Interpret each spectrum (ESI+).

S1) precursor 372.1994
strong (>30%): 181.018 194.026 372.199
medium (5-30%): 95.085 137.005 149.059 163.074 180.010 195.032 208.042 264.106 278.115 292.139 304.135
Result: Best ion formula, uncertain: C22H30NO2S+. tR 438 s.
Annotated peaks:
- 372.199: C22H30NO2S+ precursor
- 304.135: C17H22NO2S+ (C5H8 lost)
- 208.042: C10H10NO2S+ (C12H20 lost)
- 194.026: C9H8NO2S+ (C13H22 lost)
- 181.018: C8H7NO2S+•
- 180.010: C8H6NO2S+ (C14H24 lost)
- 163.074: C10H11O2+
- 149.059: C9H9O2+
- 137.005: C7H5OS+
- 95.085: C7H11+
Ranked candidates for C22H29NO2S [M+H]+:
- CC1=CCCC2C1(C)CCC(C)C2(C)Cc1cc(O)cc2nc(S)oc12 (in silico) 0.12
- other 0.88

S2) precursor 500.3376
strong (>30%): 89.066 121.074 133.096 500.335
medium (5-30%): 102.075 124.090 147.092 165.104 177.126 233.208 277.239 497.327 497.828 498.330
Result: Low-mass fragments fit 147.092 C9H11N2+, 133.096 C5H13N2O2+. tR 393 s.

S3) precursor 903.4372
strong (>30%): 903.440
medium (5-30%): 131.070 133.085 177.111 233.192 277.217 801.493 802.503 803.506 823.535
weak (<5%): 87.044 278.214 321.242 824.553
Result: Low-mass fragments fit 133.085 C6H13O3+, 87.044 C4H7O2+. Possible markers: 133.085 (polyethylene glycol unit). tR 379 s.

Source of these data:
Species: Homo sapiens
Instrument: maXis
Preparation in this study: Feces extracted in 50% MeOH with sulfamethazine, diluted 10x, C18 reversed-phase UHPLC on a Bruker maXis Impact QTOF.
Material: feces
Clinical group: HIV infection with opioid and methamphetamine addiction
Method: C18 RP-UHPLC, Bruker maXis Impact
Extract: 50% methanol
Treatment: no buffer
Title: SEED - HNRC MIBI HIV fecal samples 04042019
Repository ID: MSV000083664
